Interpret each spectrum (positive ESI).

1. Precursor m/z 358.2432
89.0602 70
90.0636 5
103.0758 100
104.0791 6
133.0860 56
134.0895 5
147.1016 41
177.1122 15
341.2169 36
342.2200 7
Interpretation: [M+NH4]+ of C15H32O8, probably COCCOCCOCCOCCOCCOCCOCCO. Likely class: Organooxygen compounds. Elutes at 141 s.
Peaks:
  m/z 341.2169 C15H33O8+ (NH3 lost)
  m/z 177.1122 C8H17O4+ (C7H19NO4 lost)
  m/z 147.1016 C7H15O3+ (*CCOCCOCCOC)
  m/z 133.0860 C6H13O3+
  m/z 103.0758 C5H11O2+ (*CCOCCOC)
  m/z 89.0602 C4H9O2+
Candidates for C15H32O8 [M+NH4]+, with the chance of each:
  COCCOCCOCCOCCOCCOCCOCCO 76%
  not listed 24%

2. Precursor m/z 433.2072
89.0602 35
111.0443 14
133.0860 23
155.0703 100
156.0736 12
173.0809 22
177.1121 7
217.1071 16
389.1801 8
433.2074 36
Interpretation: [M+H]+ of C20H32O10; best candidate, uncertain: 1,4,7,14,17,20-hexaoxacyclohexacosane-8,13,21,26-tetrone, O=C1CCCCC(=O)OCCOCCOC(=O)CCCCC(=O)OCCOCCO1. Likely class: Carboxylic acids and derivatives. Elutes at 132 s.
Peaks:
  m/z 433.2074 C20H33O10+ precursor
  m/z 389.1801 C18H29O9+ (C2H4O lost)
  m/z 217.1071 C10H17O5+
  m/z 177.1121 C8H17O4+
  m/z 173.0809 C8H13O4+
  m/z 155.0703 C8H11O3+
  m/z 133.0860 C6H13O3+
  m/z 111.0443 C6H7O2+
  m/z 89.0602 C4H9O2+
Candidates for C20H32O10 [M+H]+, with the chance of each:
  1,4,7,14,17,20-hexaoxacyclohexacosane-8,13,21,26-tetrone, O=C1CCCCC(=O)OCCOCCOC(=O)CCCCC(=O)OCCOCCO1 64%
  not listed 36%

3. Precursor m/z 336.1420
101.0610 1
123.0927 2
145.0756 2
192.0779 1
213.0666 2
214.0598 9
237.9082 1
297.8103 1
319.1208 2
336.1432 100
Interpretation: Ion formula probably C16H19N5NaO2+. This scan alone may not settle the call. Elutes at 122 s.
Peaks:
  m/z 336.1432 C16H19N5NaO2+ precursor
  m/z 214.0598 C9H9N3NaO2+ (C7H10N2 lost)
  m/z 213.0666 C12H9N2O2+ (C4H10N3Na lost)
  m/z 145.0756 C9H9N2+ (C7H10N3NaO2 lost)
  m/z 123.0927 C7H11N2+
  m/z 101.0610 C5H9O2+

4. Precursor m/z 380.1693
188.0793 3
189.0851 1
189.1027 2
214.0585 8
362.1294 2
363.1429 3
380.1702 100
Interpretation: Ion C18H23N5NaO3+, likely [M+Na]+ of C18H23N5O3; structure open. This ion alone may not settle the call. Elutes at 134 s.
Peaks:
  m/z 380.1702 C18H23N5NaO3+ precursor
  m/z 363.1429 C18H20N4NaO3+ (NH3 lost)
  m/z 214.0585 C9H9N3NaO2+ (C9H14N2O lost)
  m/z 189.1027 C11H13N2O+ (C7H10N3NaO2 lost)

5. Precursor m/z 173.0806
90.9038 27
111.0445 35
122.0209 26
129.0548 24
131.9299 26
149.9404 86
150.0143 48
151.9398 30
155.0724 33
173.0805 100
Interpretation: Ion formula C8H13O4+; adduct and structure open. May be an in-source fragment. Much of the strong signal is not assigned to this ion. Elutes at 127 s.

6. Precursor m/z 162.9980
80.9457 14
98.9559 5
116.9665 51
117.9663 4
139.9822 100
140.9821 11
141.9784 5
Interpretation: Likely inorganic or metal-containing ion. Elutes at 123 s.

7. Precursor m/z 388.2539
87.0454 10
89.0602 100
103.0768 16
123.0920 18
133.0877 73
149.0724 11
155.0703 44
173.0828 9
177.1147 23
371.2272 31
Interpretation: Ion formula C16H38NO9+; adduct and structure open. Likely class: Organooxygen compounds. This scan alone may not settle the call. Elutes at 129 s.
Peaks:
  m/z 371.2272 C16H35O9+ (NH3 lost)
  m/z 177.1147 C11H15NO+•
  m/z 155.0703 C8H11O3+
  m/z 89.0602 C4H9O2+

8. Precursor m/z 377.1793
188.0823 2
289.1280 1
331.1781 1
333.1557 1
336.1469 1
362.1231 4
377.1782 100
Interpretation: Ion formula C15H30NaO9+; adduct and structure open. This ion alone may not settle the call. Elutes at 133 s.

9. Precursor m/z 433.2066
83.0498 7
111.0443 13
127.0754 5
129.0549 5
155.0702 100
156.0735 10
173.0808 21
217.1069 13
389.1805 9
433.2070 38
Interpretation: [M+H]+ of C20H32O10; best candidate, uncertain: 1,4,7,14,17,20-hexaoxacyclohexacosane-8,13,21,26-tetrone, O=C1CCCCC(=O)OCCOCCOC(=O)CCCCC(=O)OCCOCCO1. Likely class: Carboxylic acids and derivatives. Elutes at 126 s.
Peaks:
  m/z 433.2070 C20H33O10+ precursor
  m/z 389.1805 C18H29O9+ (C2H4O lost)
  m/z 217.1069 C10H17O5+
  m/z 173.0808 C8H13O4+
  m/z 155.0702 C8H11O3+
  m/z 129.0549 C6H9O3+
  m/z 127.0754 C7H11O2+
  m/z 111.0443 C6H7O2+
  m/z 83.0498 C5H7O+
Candidates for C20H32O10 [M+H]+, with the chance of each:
  1,4,7,14,17,20-hexaoxacyclohexacosane-8,13,21,26-tetrone, O=C1CCCCC(=O)OCCOCCOC(=O)CCCCC(=O)OCCOCCO1 67%
  not listed 33%

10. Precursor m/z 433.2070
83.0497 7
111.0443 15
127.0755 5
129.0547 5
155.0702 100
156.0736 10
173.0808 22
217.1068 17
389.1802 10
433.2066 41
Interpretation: [M+H]+ of C20H32O10; best candidate, uncertain: 1,4,7,14,17,20-hexaoxacyclohexacosane-8,13,21,26-tetrone, O=C1CCCCC(=O)OCCOCCOC(=O)CCCCC(=O)OCCOCCO1. Likely class: Carboxylic acids and derivatives. Elutes at 120 s.
Peaks:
  m/z 433.2066 C20H33O10+ precursor
  m/z 389.1802 C18H29O9+ (C2H4O lost)
  m/z 217.1068 C10H17O5+
  m/z 173.0808 C8H13O4+
  m/z 155.0702 C8H11O3+
  m/z 129.0547 C6H9O3+
  m/z 127.0755 C7H11O2+
  m/z 111.0443 C6H7O2+
  m/z 83.0497 C5H7O+
Candidates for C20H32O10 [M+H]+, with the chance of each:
  1,4,7,14,17,20-hexaoxacyclohexacosane-8,13,21,26-tetrone, O=C1CCCCC(=O)OCCOCCOC(=O)CCCCC(=O)OCCOCCO1 67%
  not listed 33%

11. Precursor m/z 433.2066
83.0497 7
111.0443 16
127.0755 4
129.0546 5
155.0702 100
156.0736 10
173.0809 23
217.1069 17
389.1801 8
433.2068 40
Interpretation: [M+H]+ of C20H32O10; best candidate, uncertain: 1,4,7,14,17,20-hexaoxacyclohexacosane-8,13,21,26-tetrone, O=C1CCCCC(=O)OCCOCCOC(=O)CCCCC(=O)OCCOCCO1. Likely class: Carboxylic acids and derivatives. Elutes at 114 s.
Peaks:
  m/z 433.2068 C20H33O10+ precursor
  m/z 389.1801 C18H29O9+ (C2H4O lost)
  m/z 217.1069 C10H17O5+
  m/z 173.0809 C8H13O4+
  m/z 155.0702 C8H11O3+
  m/z 129.0546 C6H9O3+
  m/z 127.0755 C7H11O2+
  m/z 111.0443 C6H7O2+
  m/z 83.0497 C5H7O+
Candidates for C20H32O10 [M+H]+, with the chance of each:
  1,4,7,14,17,20-hexaoxacyclohexacosane-8,13,21,26-tetrone, O=C1CCCCC(=O)OCCOCCOC(=O)CCCCC(=O)OCCOCCO1 67%
  not listed 33%

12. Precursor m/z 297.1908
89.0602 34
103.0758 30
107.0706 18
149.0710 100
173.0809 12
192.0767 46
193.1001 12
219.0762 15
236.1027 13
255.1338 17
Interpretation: Ion formula C13H29O7+; adduct and structure open. This scan alone may not settle the call. Much of the strong signal is not assigned to this ion. Elutes at 128 s.

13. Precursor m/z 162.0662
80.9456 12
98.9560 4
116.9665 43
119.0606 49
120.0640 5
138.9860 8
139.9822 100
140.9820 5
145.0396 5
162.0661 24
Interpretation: Ion C8H8N3O+, likely [M+H]+ of C8H7N3O; structure open. Much of the strong signal is not assigned to this ion. Elutes at 113 s.

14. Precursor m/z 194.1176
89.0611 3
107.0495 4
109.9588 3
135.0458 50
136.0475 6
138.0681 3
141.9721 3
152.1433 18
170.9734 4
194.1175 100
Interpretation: Ion formula C11H16NO2+; adduct and structure open. This scan alone may not settle the call. Elutes at 136 s.

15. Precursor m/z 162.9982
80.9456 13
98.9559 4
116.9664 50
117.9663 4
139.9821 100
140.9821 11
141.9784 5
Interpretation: Likely inorganic or metal-containing ion. Elutes at 131 s.

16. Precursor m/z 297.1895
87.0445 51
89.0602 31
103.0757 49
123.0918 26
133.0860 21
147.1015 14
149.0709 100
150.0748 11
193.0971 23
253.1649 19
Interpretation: Ion formula probably C13H29O7+. Elutes at 137 s.
Peaks:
  m/z 253.1649 C11H25O6+ (C2H4O lost)
  m/z 147.1015 C7H15O3+ (C6H14O4 lost)
  m/z 133.0860 C6H13O3+ (C7H16O4 lost)
  m/z 103.0757 C5H11O2+ (C8H18O5 lost)
  m/z 89.0602 C4H9O2+
  m/z 87.0445 C4H7O2+

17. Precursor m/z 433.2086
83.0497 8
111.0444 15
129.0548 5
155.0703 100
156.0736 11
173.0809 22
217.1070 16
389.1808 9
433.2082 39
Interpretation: [M+H]+ of C20H32O10; best candidate, uncertain: 1,4,7,14,17,20-hexaoxacyclohexacosane-8,13,21,26-tetrone, O=C1CCCCC(=O)OCCOCCOC(=O)CCCCC(=O)OCCOCCO1. Likely class: Carboxylic acids and derivatives. Elutes at 144 s.
Peaks:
  m/z 433.2082 C20H33O10+ precursor
  m/z 389.1808 C18H29O9+ (C2H4O lost)
  m/z 217.1070 C10H17O5+
  m/z 173.0809 C8H13O4+
  m/z 155.0703 C8H11O3+
  m/z 129.0548 C6H9O3+
  m/z 111.0444 C6H7O2+
  m/z 83.0497 C5H7O+
Candidates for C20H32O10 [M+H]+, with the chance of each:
  1,4,7,14,17,20-hexaoxacyclohexacosane-8,13,21,26-tetrone, O=C1CCCCC(=O)OCCOCCOC(=O)CCCCC(=O)OCCOCCO1 67%
  not listed 33%

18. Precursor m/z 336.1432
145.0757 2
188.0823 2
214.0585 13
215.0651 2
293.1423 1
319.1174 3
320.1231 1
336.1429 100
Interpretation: Ion C16H19N5NaO2+, likely [M+Na]+ of C16H19N5O2; structure open. Elutes at 127 s.
Peaks:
  m/z 336.1429 C16H19N5NaO2+ precursor
  m/z 319.1174 C16H16N4NaO2+ (NH3 lost)
  m/z 214.0585 C9H9N3NaO2+ (C7H10N2 lost)
  m/z 188.0823 C10H10N3O+ (C6H9N2NaO lost)
  m/z 145.0757 C9H9N2+ (C7H10N3NaO2 lost)

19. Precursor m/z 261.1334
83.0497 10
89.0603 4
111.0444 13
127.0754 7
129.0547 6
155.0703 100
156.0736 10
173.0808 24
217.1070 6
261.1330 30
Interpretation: Probably not a sample metabolite as such: magnesium adduct ion, MgC12H19N3O2+. Elutes at 124 s.

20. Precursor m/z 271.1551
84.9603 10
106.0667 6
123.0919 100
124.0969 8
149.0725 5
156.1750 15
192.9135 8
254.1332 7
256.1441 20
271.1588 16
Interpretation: Ion formula probably C15H19N4O+. Elutes at 131 s.
Peaks:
  m/z 271.1588 C15H19N4O+ precursor
  m/z 123.0919 C7H11N2+ (C8H8N2O lost)
Candidates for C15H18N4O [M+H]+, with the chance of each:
  1,3-bis(5-amino-2-methylphenyl)urea, Cc1ccc(N)cc1NC(=O)Nc1cc(N)ccc1C 23%
  1,3-bis(3-amino-4-methylphenyl)urea, Cc1ccc(NC(=O)Nc2ccc(C)c(N)c2)cc1N 7%
  not listed 70%

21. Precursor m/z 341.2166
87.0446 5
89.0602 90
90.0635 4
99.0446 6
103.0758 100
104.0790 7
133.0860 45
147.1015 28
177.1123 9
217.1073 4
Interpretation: Tentatively COCCOCCOCCOCCOCCOCCOCCO or a related isomer (C15H32O8, [M+H]+). Likely class: Organooxygen compounds. Elutes at 139 s.
Peaks:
  m/z 177.1123 C8H17O4+ (C7H16O4 lost)
  m/z 147.1015 C7H15O3+ (C8H18O5 lost)
  m/z 133.0860 C6H13O3+
  m/z 103.0758 C5H11O2+
  m/z 99.0446 C5H7O2+
  m/z 89.0602 C4H9O2+
  m/z 87.0446 C4H7O2+
Candidates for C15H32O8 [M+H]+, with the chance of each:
  COCCOCCOCCOCCOCCOCCOCCO 41%
  not listed 59%

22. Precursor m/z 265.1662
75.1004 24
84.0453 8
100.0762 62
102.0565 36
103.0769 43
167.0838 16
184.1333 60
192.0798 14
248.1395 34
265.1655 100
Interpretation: Ion formula probably C13H21N4O2+. This scan alone may not settle the call. Elutes at 139 s.
Peaks:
  m/z 265.1655 C13H21N4O2+ precursor
  m/z 248.1395 C13H18N3O2+ (NH3 lost)
  m/z 184.1333 C10H18NO2+ (C3H3N3 lost)
  m/z 100.0762 C5H10NO+ (C8H11N3O lost)
  m/z 84.0453 C4H6NO+ (C9H15N3O lost)

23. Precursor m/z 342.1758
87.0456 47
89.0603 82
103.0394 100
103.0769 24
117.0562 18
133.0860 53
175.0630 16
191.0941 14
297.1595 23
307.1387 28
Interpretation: Ion C13H28NO9+, likely [M+NH4]+ of C13H24O9; structure open. Elutes at 121 s.
Peaks:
  m/z 307.1387 C13H23O8+ (H2O + NH3 lost)
  m/z 191.0941 C11H13NO2+•
  m/z 175.0630 C10H9NO2+•
  m/z 133.0860 C6H13O3+
  m/z 103.0394 C4H7O3+
  m/z 89.0603 C4H9O2+

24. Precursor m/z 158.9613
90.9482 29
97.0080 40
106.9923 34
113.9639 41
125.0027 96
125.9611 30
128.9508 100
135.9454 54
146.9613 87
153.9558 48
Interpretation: Likely inorganic or metal-containing ion. Elutes at 119 s.

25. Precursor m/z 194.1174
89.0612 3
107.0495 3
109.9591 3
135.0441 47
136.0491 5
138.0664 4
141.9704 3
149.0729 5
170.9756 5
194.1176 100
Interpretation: Ion formula C11H16NO2+; adduct and structure open. This scan alone may not settle the call. Elutes at 114 s.
Peaks:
  m/z 194.1176 C11H16NO2+ precursor
  m/z 135.0441 C8H7O2+ (C3H9N lost)
  m/z 107.0495 C7H7O+ (C4H9NO lost)

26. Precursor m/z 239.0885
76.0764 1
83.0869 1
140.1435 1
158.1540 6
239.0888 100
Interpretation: Ion formula C10H16NaO5+; adduct and structure open. This ion alone may not settle the call. Elutes at 144 s.

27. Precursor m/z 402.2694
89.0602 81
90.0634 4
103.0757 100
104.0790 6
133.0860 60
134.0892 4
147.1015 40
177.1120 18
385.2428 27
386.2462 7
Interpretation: [M+NH4]+ of C17H36O9, probably COCCOCCOCCOCCOCCOCCOCCOCCO. Likely class: Organooxygen compounds. Elutes at 145 s.
Peaks:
  m/z 385.2428 C17H37O9+ (NH3 lost)
  m/z 177.1120 C8H17O4+
  m/z 147.1015 C7H15O3+ (*CCOCCOCCOC)
  m/z 133.0860 C6H13O3+
  m/z 103.0757 C5H11O2+ (*CCOCCOC)
  m/z 89.0602 C4H9O2+
Candidates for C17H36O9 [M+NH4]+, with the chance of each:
  COCCOCCOCCOCCOCCOCCOCCOCCO 77%
  not listed 23%

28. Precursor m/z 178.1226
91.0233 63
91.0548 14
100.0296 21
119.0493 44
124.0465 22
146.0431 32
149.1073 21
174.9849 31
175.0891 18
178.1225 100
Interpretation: Ion formula C11H16NO+; adduct and structure open. This scan alone may not settle the call. Much of the strong signal is not assigned to this ion. Elutes at 115 s.

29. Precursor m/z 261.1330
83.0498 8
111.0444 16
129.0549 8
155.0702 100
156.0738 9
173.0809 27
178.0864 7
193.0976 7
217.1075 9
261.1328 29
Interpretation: Probably not a sample metabolite as such: magnesium adduct ion, MgC12H19N3O2+. Elutes at 142 s.

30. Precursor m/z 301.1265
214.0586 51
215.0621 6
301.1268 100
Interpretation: Ion C13H18N4NaO3+, likely [M+Na]+ of C13H18N4O3; structure open. This ion alone may not settle the call. Elutes at 112 s.
Peaks:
  m/z 301.1268 C13H18N4NaO3+ precursor
  m/z 214.0586 C9H9N3NaO2+ (C4H9NO lost)

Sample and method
Sample origin: Homo sapiens
Mass spectrometer: Q Exactive
Study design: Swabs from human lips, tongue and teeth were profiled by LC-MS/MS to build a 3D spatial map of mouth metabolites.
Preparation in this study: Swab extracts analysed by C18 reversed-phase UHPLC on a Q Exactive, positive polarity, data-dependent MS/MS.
Material: mouth swab
Method: C18 RP-UHPLC, Q Exactive, positive mode
Study: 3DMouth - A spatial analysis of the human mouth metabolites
Keywords: Human, Swab, Mouth, Teeth
